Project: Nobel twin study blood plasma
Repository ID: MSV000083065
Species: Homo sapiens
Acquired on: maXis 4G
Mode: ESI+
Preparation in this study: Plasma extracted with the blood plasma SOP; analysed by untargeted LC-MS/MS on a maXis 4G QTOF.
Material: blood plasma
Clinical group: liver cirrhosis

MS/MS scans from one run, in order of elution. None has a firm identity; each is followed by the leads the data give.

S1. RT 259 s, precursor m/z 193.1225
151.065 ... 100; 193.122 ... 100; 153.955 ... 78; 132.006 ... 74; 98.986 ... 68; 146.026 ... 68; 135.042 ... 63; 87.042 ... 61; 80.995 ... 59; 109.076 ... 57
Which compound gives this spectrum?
Best ion formula, uncertain: C12H17O2+. This spectrum alone may not be enough to confirm it. Much of the strong signal is not assigned to this ion.

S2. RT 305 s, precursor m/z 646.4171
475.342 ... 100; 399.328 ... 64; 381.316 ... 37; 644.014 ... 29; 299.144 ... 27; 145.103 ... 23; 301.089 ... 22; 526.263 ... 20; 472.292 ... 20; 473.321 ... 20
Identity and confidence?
Best ion formula, uncertain: C33H60NO11+. This ion alone may not settle the call.

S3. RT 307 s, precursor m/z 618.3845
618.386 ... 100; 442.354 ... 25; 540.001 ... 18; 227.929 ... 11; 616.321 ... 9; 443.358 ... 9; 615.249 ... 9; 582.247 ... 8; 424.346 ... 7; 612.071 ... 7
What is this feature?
No annotation.

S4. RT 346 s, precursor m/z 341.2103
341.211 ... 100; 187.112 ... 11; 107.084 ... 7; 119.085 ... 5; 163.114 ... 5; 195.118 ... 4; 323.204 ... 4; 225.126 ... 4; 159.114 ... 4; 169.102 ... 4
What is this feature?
Best ion formula, uncertain: C22H29O3+.

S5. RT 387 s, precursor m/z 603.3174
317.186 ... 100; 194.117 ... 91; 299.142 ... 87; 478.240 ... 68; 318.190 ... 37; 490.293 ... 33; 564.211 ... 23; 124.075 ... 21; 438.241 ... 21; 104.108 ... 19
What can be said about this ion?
Best ion formula, uncertain: C34H43N4O6+. Likely class: Tetrapyrroles and derivatives. (p = 0.84).
Structure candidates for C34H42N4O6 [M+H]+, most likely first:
  trapoxin A, O=C1NC(Cc2ccccc2)C(=O)N2CCCCC2C(=O)NC(CCCCCC(=O)C2CO2)C(=O)NC1Cc1ccccc1: 0.34
  other: 0.66
Peak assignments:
  438.241 = C30H32NO2+
  317.186 = C18H25N2O3+
  299.142 = C22H19O+
  194.117 = C11H16NO2+
  124.075 = C7H10NO+

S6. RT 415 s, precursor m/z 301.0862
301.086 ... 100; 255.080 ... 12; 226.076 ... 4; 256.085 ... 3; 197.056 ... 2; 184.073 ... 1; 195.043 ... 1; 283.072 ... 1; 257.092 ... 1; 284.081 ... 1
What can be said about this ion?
Best ion formula, uncertain: C20H13O3+. (p = 0.80).
Peak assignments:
  301.086 = precursor
  255.080 = C19H11O+
  195.043 = C13H7O2+

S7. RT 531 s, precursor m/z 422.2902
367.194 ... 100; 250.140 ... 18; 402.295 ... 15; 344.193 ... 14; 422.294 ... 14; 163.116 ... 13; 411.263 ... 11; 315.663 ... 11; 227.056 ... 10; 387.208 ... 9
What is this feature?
No confident match or formula.
